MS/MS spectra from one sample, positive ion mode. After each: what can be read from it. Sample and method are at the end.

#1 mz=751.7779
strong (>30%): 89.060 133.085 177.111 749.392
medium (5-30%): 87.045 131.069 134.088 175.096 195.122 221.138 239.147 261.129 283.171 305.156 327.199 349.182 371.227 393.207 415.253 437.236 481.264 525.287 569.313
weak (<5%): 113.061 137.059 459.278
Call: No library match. Formula: undetermined. Fragments with one fitting formula: 89.060 C4H9O2+, 87.045 C4H7O2+. It comes off at 4.7 min.

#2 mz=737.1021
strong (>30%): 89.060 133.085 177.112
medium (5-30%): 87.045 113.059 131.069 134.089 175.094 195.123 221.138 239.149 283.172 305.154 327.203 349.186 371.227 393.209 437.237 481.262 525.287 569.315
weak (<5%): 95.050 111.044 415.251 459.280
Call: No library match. Formula: undetermined. Fragments with one fitting formula: 89.060 C4H9O2+, 87.045 C4H7O2+. It comes off at 4.7 min.

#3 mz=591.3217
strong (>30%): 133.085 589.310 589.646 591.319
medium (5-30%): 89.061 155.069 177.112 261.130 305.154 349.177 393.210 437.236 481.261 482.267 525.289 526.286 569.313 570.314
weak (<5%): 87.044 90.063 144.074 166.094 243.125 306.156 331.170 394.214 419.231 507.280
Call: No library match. Formula: undetermined. Fragments with one fitting formula: 89.061 C4H9O2+, 87.044 C4H7O2+. It comes off at 4.7 min.

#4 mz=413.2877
strong (>30%): 119.085 [C9H11+]
medium (5-30%): 107.085 [C8H11+] 120.088 133.065 [C9H9O+] 135.080 [C9H11O+] 413.286 [precursor]
weak (<5%): 117.068
Call: Tentative composition C23H41O6+. Another ion of the same compound would help confirm this. (p = 0.61). It comes off at 6.3 min.

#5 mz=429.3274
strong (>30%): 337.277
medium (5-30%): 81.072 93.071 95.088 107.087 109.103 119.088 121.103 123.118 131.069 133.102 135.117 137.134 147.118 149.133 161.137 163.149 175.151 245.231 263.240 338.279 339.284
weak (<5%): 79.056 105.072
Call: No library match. Formula: undetermined. Fragments with one fitting formula: 163.149 C12H19+, 149.133 C11H17+, 137.134 C10H17+, 135.117 C10H15+, 109.103 C8H13+, 93.071 C7H9+. It comes off at 7.8 min.

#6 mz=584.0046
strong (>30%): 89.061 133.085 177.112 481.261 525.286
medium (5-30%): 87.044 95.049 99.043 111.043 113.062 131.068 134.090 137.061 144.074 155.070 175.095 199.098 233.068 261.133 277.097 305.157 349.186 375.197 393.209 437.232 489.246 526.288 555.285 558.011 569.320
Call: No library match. Formula: undetermined. Fragments with one fitting formula: 89.061 C4H9O2+, 87.044 C4H7O2+. It comes off at 4.7 min.

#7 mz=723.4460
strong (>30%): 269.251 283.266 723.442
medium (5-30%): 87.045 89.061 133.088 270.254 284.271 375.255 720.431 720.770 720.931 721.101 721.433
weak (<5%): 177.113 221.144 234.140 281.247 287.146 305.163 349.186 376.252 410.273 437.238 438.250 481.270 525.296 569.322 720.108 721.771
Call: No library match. Formula: undetermined. Fragments with one fitting formula: 89.061 C4H9O2+, 87.045 C4H7O2+. It comes off at 7.8 min.

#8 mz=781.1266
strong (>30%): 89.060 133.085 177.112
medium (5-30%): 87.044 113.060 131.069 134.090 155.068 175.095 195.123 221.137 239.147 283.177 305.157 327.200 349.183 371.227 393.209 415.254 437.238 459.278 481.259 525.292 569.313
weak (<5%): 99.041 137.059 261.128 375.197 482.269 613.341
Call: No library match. Formula: undetermined. Fragments with one fitting formula: 89.060 C4H9O2+, 87.044 C4H7O2+. It comes off at 4.7 min.

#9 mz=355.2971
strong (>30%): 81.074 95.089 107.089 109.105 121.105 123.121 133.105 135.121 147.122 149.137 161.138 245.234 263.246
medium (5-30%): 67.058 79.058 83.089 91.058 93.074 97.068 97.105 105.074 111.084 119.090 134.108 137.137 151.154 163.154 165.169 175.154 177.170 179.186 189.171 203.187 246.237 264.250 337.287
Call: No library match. Formula: undetermined. Neutral losses: H2O to 337.287. It comes off at 8.1 min.

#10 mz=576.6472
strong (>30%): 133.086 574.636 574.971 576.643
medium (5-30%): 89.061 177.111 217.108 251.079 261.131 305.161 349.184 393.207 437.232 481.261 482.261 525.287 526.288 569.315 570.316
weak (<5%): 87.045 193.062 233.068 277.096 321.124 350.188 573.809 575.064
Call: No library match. Formula: undetermined. Fragments with one fitting formula: 89.061 C4H9O2+, 87.045 C4H7O2+. It comes off at 4.7 min.

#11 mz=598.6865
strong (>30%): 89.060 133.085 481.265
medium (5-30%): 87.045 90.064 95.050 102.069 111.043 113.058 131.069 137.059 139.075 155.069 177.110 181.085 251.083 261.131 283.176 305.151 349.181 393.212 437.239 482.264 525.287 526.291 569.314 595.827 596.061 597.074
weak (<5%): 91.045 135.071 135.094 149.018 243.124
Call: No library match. Formula: undetermined. Fragments with one fitting formula: 89.060 C4H9O2+, 87.045 C4H7O2+. It comes off at 4.7 min.

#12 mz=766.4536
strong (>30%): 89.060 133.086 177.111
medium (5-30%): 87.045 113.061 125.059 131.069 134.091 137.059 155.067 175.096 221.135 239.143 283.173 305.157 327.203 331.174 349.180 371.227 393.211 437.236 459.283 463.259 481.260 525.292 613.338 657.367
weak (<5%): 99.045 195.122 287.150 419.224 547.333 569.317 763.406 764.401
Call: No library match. Formula: undetermined. Fragments with one fitting formula: 89.060 C4H9O2+, 87.045 C4H7O2+. It comes off at 4.7 min.

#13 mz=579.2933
strong (>30%): 155.009 [C3H8O5P+] 337.275 [C21H37O3+]
medium (5-30%): 81.071 [C6H9+] 95.084 [C7H11+] 98.985 [H4O4P+] 109.101 [C8H13+] 123.118 [C9H15+] 137.132 [C10H17+] 161.131 [C12H17+] 245.228 [C18H29+] 263.236 [C18H31O+] 264.239 317.062 338.274
weak (<5%): 163.150
Call: Tentative composition C27H48O11P+. Likely class: Glycerophospholipids. (p = 0.80). It comes off at 6.5 min.

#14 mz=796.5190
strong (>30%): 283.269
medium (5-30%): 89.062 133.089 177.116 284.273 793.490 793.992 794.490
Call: Tentative composition C45H76NNaO7P+. Another ion of the same compound would help confirm this. It comes off at 8.0 min.

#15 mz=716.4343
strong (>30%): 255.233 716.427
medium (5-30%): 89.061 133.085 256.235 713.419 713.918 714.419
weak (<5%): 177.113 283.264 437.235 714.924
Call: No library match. Formula candidates: C40H62NO10+ (score 0.10, explains 81%). Fragments with one fitting formula: 89.061 C4H9O2+. It comes off at 7.5 min.

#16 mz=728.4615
strong (>30%): 133.086 255.234 283.265 [C18H35O2+]
medium (5-30%): 87.048 89.061 131.070 [C6H11O3+] 177.113 195.125 239.153 [C16H19N2+] 283.179 [C18H23N2O+] 284.269 349.182 393.208 437.241 [C26H33N2O4+] 525.293 [C30H41N2O6+] 728.472
weak (<5%): 109.100 [C8H13+] 243.124 [C12H19O5+] 305.157 327.204 [C20H27N2O2+] 375.206 [C24H27N2O2+]
Call: Tentative composition C44H62N3O6+. Another ion of the same compound would help confirm this. (p = 0.63). It comes off at 7.6 min.

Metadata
Source given for the study: food metagenome
MS platform: maXis
Sample: extract: ethanol-water; method: C18 reverse phase, positive ESI, maXis Impact HD; material: food
Title: GFOP - Food - Plate1-26;28
Repository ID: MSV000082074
